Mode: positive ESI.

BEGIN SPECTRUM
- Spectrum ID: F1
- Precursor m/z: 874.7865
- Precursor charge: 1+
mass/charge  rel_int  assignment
749.231  895
680.386  1150
657.995  687
603.534  1979  C39H71O4+
602.524  751
601.615  1011
601.517  7344  C39H69O4+
577.579  2214
577.511  10000
576.384  715
575.500  8882  C37H67O4+
245.228  1332
222.981  1345
123.110  934
END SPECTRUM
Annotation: Composition C55H104NO6+; not identified further. Eluted at 10.6 min.

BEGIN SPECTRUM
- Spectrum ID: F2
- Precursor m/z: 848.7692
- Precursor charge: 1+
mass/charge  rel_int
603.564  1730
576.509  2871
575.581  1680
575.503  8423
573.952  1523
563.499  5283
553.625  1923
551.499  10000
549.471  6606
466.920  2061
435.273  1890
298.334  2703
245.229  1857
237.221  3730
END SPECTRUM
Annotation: Composition C53H102NO6+; not identified further. Eluted at 10.7 min.

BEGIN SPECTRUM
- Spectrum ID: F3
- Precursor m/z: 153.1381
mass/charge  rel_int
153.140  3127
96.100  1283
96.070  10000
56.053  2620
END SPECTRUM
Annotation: Tentative composition C9H17N2+. Much of the strong signal is not assigned to this ion. Eluted at 10.8 min.

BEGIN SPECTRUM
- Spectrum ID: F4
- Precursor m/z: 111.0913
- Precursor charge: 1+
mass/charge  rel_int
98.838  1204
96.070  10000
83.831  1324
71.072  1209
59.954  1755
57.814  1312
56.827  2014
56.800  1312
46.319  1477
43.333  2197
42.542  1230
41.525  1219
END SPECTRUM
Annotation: Tentative composition C6H11N2+. Much of the strong signal is not assigned to this ion. Eluted at 10.8 min.

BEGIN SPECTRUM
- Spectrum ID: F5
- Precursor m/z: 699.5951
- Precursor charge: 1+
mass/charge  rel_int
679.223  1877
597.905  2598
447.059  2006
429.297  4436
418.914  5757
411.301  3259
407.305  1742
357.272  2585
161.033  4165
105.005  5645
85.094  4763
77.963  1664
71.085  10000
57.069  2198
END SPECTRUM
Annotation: Not annotated. Eluted at 10.8 min.

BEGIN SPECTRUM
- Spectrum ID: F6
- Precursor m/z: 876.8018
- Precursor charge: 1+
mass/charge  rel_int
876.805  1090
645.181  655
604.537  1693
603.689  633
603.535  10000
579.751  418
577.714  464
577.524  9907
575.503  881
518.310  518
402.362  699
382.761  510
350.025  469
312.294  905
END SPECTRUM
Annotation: C55H106NO6+; most likely C55H102O6 as [M+NH4]+. No structure assigned. Eluted at 11.0 min.

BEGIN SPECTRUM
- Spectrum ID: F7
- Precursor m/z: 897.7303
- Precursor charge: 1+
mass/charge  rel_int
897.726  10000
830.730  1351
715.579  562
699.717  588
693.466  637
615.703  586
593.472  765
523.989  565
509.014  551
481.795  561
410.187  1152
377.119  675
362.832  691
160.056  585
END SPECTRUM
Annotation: Composition C55H102KO6+; not identified further. This ion alone may not settle the call. Eluted at 11.0 min.

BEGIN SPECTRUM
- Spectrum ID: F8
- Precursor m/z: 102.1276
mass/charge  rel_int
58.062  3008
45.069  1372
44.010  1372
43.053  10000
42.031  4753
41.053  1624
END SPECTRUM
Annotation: Tentative composition C6H16N+. The call may need more than this one scan. Eluted at 11.2 min.

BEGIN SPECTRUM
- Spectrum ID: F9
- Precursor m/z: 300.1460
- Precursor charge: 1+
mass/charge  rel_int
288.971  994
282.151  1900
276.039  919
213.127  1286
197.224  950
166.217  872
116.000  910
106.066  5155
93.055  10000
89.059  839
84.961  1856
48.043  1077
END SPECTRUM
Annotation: Unknown. Eluted at 11.4 min.

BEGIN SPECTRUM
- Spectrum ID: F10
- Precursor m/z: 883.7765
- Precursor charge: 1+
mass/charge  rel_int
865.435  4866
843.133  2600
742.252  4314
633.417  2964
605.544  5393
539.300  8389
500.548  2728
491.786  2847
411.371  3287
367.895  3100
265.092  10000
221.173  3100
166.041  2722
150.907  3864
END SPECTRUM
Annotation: Tentative composition C57H103O6+. Eluted at 11.4 min.

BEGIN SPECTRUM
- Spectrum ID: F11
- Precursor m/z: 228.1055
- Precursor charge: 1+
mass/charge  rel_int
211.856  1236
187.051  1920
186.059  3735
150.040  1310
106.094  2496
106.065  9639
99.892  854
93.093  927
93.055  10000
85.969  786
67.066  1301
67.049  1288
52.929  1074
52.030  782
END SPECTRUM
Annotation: Tentative composition C11H18NO2S+. The call may need more than this one scan. Much of the strong signal is not assigned to this ion. Eluted at 11.7 min.

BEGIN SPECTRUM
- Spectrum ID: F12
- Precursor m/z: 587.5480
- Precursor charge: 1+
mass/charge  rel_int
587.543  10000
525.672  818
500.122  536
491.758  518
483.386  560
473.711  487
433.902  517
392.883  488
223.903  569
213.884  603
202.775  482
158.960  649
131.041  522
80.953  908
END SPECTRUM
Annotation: Likely inorganic or metal-containing ion. Eluted at 11.7 min.

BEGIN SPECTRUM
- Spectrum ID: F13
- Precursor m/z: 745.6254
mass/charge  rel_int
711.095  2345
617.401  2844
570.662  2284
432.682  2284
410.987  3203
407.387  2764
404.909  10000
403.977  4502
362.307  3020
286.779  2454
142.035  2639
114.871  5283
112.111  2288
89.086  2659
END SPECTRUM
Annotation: Tentative composition C49H86KO2+. This ion alone may not settle the call. Much of the strong signal is not assigned to this ion. Eluted at 11.8 min.

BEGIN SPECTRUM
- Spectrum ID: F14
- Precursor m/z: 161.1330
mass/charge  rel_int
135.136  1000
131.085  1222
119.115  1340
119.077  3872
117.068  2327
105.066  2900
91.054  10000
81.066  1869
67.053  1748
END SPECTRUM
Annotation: Composition C12H17+; not identified further. Much of the strong signal is not assigned to this ion. Eluted at 11.8 min.

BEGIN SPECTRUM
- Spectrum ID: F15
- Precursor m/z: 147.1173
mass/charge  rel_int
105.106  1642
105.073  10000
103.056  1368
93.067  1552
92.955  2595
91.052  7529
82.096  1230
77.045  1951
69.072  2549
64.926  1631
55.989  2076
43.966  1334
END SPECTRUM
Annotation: Tentative composition C11H15+. This scan alone may not settle the call. Much of the strong signal is not assigned to this ion. Eluted at 11.8 min.

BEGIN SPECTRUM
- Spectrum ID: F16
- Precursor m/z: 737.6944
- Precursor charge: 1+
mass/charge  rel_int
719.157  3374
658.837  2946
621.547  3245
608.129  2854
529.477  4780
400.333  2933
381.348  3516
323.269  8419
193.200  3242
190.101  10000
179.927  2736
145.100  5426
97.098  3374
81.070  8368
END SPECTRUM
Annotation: Unassigned. Eluted at 11.9 min.

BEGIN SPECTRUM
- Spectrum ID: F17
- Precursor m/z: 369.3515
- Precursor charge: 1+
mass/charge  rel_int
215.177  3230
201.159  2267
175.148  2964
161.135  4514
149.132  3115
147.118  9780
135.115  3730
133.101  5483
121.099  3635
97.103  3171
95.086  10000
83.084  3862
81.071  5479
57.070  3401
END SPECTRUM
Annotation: Composition C27H45+; not identified further. This scan alone may not settle the call. Eluted at 12.0 min.

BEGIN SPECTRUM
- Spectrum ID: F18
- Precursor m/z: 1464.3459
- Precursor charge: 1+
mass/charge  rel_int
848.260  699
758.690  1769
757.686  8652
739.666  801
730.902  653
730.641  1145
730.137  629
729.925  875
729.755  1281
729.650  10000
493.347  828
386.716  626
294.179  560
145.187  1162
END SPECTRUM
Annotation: Tentative composition C100H176NaO4+. This ion alone may not settle the call. Much of the strong signal is not assigned to this ion. Eluted at 12.0 min.

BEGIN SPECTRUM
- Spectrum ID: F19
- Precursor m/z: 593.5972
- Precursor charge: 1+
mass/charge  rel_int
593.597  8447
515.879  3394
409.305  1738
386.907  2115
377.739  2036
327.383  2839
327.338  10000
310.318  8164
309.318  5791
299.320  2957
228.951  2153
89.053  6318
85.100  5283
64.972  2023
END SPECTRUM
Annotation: Tentative composition C38H77N2O2+. Much of the strong signal is not assigned to this ion. Eluted at 12.0 min.

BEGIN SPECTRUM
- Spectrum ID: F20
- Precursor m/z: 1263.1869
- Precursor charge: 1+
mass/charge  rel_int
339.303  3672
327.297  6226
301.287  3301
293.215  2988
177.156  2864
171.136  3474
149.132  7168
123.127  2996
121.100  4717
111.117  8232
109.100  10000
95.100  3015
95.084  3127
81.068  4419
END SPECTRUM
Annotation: Not annotated. Eluted at 12.2 min.

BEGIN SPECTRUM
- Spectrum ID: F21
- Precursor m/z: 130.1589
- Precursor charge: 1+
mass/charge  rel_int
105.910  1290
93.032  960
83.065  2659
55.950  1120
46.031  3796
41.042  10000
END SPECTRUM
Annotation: Tentative composition C8H20N+. Much of the strong signal is not assigned to this ion. Eluted at 12.2 min.

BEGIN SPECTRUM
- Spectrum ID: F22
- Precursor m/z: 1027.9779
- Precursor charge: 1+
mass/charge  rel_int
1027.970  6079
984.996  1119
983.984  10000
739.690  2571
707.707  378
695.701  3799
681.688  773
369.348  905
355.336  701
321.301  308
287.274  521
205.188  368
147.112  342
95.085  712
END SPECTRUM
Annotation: Losses from the precursor: CO2 to 983.984. Eluted at 12.3 min.

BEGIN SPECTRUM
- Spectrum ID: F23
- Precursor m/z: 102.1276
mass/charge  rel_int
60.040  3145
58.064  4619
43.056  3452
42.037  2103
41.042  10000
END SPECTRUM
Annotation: Composition C6H16N+; not identified further. This scan alone may not settle the call. Much of the strong signal is not assigned to this ion. Eluted at 12.4 min.

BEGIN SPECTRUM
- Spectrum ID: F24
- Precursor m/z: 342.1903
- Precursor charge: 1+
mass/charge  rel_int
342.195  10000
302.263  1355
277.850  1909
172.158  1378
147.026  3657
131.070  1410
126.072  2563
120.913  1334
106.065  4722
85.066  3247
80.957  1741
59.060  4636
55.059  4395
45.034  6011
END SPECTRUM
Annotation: No confident match or formula. Eluted at 12.5 min.

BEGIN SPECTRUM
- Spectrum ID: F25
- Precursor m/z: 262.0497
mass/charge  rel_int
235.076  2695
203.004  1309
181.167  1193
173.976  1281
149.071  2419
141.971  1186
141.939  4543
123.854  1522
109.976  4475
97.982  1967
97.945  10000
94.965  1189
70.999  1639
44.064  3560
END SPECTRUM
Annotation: Likely inorganic or metal-containing ion. Eluted at 12.6 min.

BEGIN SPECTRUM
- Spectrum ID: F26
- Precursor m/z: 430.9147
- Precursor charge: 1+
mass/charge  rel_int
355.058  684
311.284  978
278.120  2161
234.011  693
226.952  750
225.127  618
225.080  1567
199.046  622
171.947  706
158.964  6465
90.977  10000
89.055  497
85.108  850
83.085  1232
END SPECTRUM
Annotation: Likely salt cluster ion: C6H6O12Na7+. Eluted at 12.6 min.

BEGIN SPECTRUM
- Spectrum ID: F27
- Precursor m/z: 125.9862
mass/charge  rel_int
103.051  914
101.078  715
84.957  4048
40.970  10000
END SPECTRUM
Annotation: Likely inorganic or metal-containing ion. Eluted at 12.7 min.

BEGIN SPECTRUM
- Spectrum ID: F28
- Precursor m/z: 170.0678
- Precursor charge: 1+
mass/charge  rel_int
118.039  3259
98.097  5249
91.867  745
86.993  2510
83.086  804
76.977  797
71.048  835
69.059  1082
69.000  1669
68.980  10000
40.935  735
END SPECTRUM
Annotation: No annotation. Eluted at 12.7 min.

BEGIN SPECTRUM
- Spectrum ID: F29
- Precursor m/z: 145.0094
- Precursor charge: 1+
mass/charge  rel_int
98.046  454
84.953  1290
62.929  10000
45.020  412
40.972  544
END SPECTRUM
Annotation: Likely inorganic or metal-containing ion. Eluted at 12.7 min.

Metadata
Preparation in this study: Urine frozen at -80 C; analysed by Q-TOF LC-MS/MS in positive mode; pooled group samples injected at two volumes.
Method: Q-TOF LC-MS/MS positive mode
Run type: pooled QC
Dataset: Metabolomics Workbench ST000329 - GNPS - Minimal change disease and focal segmental sclerosis in urine
Repository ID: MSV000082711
